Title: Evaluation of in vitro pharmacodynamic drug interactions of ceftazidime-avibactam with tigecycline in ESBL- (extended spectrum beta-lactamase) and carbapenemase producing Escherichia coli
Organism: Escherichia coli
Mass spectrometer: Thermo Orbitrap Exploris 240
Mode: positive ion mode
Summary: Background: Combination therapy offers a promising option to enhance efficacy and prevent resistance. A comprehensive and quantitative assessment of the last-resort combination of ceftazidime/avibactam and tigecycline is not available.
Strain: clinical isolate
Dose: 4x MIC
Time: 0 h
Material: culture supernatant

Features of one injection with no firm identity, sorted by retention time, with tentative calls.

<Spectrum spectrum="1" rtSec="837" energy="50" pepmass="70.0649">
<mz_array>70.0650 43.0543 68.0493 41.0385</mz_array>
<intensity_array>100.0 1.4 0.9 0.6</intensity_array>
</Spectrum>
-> Ion formula C4H8N+; adduct and structure open. Possibly formed in the source. (p = 0.99).
Peaks: 70.0650: precursor; 43.0543: C3H7+; 41.0385: C3H5+

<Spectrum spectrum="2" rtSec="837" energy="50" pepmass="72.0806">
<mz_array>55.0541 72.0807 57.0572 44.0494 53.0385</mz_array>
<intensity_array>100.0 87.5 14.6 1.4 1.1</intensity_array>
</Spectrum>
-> Ion formula C4H10N+; adduct and structure open. Possibly formed in the source. (p = 1.00).
Peaks: 72.0807: precursor; 55.0541: C4H7+

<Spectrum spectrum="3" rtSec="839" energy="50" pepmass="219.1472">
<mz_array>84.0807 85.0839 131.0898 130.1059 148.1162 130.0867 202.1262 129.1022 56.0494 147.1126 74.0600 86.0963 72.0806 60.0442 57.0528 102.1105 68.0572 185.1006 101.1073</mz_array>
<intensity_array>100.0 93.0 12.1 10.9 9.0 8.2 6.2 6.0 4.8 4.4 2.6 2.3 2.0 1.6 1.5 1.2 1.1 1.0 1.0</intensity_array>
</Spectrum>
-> Small ions: 129.1022 C6H13N2O+, 84.0807 C5H10N+. Possible markers: 84.0807 (lysine or pipecolate immonium). The spectrum may be mixed.

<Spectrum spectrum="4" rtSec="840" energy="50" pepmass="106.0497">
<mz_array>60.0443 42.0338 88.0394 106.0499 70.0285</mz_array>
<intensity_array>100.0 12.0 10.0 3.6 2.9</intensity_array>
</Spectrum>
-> Likely SERINE, NC(CO)C(=O)O (C3H7NO3, [M+H]+). Class: Carboxylic acids and derivatives. (p = 0.72).
Peaks: 106.0499: precursor; 88.0394: C3H6NO2+; 60.0443: C2H6NO+; 42.0338: C2H4N+
Structure candidates for C3H7NO3 [M+H]+, most likely first: SERINE, NC(CO)C(=O)O, p=72%; other, p=28%

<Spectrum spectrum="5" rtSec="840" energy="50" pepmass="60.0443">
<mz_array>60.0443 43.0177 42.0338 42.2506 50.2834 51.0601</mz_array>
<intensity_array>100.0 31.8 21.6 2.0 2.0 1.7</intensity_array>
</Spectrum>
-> Ion formula C2H6NO+; adduct and structure open. Possibly formed in the source. (p = 1.00).
Peaks: 60.0443: precursor; 43.0177: C2H3O+; 42.0338: C2H4N+

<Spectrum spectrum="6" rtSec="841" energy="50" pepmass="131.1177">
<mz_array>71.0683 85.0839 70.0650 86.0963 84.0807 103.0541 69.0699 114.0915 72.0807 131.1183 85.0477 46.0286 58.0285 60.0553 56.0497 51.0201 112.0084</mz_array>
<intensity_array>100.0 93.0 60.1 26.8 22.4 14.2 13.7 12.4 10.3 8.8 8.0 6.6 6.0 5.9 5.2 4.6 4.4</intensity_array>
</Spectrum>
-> Ion formula C6H15N2O+; adduct and structure open. Some main peaks are unassigned, so the spectrum may be mixed. The spectrum may be mixed.

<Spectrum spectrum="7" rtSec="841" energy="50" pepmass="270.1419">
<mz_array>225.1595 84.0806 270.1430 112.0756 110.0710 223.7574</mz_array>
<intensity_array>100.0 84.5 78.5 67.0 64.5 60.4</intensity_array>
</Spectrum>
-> Tentative composition C10H21N3NaO4+. Class: Carboxylic acids and derivatives. (p = 0.85).
Peaks: 270.1430: precursor; 112.0756: C6H10NO+; 110.0710: C5H8N3+; 84.0806: C5H10N+
Structure candidates for C10H21N3O4 [M+Na]+, most likely first: Lysyl threonine, CC(O)C(NC(=O)C(N)CCCCN)C(=O)O, p=13%; other, p=87%

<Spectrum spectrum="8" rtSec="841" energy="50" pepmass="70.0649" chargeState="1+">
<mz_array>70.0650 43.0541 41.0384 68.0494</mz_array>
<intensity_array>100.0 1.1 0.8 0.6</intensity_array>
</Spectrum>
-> Ion formula C4H8N+; adduct and structure open. (p = 0.99).
Peaks: 70.0650: precursor; 43.0541: C3H7+; 41.0384: C3H5+

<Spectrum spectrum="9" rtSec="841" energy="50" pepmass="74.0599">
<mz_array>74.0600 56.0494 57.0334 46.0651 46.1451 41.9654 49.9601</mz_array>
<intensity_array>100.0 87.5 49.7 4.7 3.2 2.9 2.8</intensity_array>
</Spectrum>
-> Ion formula C3H8NO+; adduct and structure open. Possibly formed in the source. (p = 1.00).
Peaks: 74.0600: precursor; 57.0334: C3H5O+; 56.0494: C3H6N+; 46.0651: C2H8N+

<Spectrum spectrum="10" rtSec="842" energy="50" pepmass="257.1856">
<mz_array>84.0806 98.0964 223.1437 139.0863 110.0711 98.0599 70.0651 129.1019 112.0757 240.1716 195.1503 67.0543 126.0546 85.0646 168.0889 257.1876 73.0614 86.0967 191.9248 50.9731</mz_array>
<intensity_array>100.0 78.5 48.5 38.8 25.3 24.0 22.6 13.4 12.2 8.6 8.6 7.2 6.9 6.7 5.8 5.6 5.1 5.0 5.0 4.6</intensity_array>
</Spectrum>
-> Tentative composition C13H25N2O3+. (p = 0.54) The spectrum may be mixed.
Peaks: 257.1876: precursor; 223.1437: C12H19N2O2+; 139.0863: C7H11N2O+; 129.1019: C6H13N2O+; 126.0546: C6H8NO2+; 112.0757: C6H10NO+; 98.0964: C6H12N+; 98.0599: C5H8NO+; 86.0967: C5H12N+; 85.0646: C5H9O+; 84.0806: C5H10N+; 70.0651: C4H8N+; 67.0543: C5H7+

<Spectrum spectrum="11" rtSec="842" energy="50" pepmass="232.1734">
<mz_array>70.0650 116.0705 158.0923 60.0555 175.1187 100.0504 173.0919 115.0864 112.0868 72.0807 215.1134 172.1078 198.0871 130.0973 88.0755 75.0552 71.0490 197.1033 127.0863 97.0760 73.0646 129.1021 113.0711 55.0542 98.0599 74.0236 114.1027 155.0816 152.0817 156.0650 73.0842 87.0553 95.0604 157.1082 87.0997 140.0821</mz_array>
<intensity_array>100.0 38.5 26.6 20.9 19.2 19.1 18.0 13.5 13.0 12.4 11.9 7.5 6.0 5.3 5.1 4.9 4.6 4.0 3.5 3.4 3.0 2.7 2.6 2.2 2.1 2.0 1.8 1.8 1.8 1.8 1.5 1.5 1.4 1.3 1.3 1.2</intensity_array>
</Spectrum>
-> Likely formula C11H22N2O3 ([M+H]+, ion C11H23N2O3+). Class: Carboxylic acids and derivatives. The selected precursor is its M+1 isotope peak. (p = 0.82) The spectrum may be mixed.

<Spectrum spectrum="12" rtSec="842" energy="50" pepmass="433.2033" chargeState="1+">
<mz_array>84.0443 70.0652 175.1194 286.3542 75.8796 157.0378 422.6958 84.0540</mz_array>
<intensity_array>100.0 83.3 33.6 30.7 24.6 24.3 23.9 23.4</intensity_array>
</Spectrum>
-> Tentatively glutamylglutamylarginine, NC(N)=NCCCC(NC(=O)C(CCC(=O)O)NC(=O)C(N)CCC(=O)O)C(=O)O or a related isomer (C16H28N6O8, [M+H]+). Class: Polypeptides. A better scan would help confirm this. (p = 0.50).
Peaks: 175.1194: C6H15N4O2+; 84.0443: C4H6NO+; 70.0652: C4H8N+
Structure candidates for C16H28N6O8 [M+H]+, most likely first: glutamylglutamylarginine, NC(N)=NCCCC(NC(=O)C(CCC(=O)O)NC(=O)C(N)CCC(=O)O)C(=O)O, p=12%; other, p=88%

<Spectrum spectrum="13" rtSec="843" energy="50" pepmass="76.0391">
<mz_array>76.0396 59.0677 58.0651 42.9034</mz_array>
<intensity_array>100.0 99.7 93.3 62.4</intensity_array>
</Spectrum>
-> Tentative composition C2H6NO2+.

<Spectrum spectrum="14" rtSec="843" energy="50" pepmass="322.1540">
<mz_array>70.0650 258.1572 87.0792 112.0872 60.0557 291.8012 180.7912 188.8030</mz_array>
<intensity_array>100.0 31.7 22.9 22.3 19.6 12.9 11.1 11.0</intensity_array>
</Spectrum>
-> Likely formula C11H23N5O4S ([M+H]+, ion C11H24N5O4S+). (p = 0.88).
Peaks: 112.0872: C5H10N3+; 70.0650: C4H8N+

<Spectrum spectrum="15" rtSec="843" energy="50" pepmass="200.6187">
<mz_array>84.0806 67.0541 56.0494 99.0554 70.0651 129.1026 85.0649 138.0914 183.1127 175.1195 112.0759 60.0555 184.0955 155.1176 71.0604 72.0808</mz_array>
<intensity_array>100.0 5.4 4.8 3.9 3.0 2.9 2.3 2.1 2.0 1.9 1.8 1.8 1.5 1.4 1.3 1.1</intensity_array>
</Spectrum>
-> No annotation. The spectrum may be mixed.

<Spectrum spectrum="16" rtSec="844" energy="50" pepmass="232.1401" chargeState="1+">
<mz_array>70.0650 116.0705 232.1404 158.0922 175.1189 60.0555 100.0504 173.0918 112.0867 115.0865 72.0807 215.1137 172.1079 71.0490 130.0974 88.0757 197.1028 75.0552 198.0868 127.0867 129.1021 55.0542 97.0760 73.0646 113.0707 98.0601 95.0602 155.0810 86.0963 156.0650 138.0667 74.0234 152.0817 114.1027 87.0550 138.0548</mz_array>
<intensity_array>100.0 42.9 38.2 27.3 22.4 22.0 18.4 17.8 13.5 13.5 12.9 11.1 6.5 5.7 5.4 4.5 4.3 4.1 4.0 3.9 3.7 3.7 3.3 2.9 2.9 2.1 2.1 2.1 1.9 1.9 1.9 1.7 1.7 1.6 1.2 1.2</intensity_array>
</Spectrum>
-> Tentatively Gly-Arg, N=C(N)NCCCC(NC(=O)CN)C(=O)O or a related isomer (C8H17N5O3, [M+H]+). (p = 0.66).
Peaks: 232.1404: precursor; 215.1137: C8H15N4O3+; 197.1028: C8H13N4O2+; 175.1189: C6H15N4O2+; 173.0918: C7H13N2O3+; 172.1079: C7H14N3O2+; 158.0922: C6H12N3O2+; 130.0974: C5H12N3O+; 116.0705: C5H10NO2+; 115.0865: C5H11N2O+; 112.0867: C5H10N3+; 100.0504: C3H6N3O+; 88.0757: C4H10NO+; 75.0552: C2H7N2O+; 72.0807: C4H10N+; 71.0490: C4H7O+; 70.0650: C4H8N+
Structure candidates for C8H17N5O3 [M+H]+, most likely first: Gly-Arg, N=C(N)NCCCC(NC(=O)CN)C(=O)O, p=66%; Arginylglycine, N=C(N)NCCCC(N)C(=O)NCC(=O)O, p=3%; other, p=31%
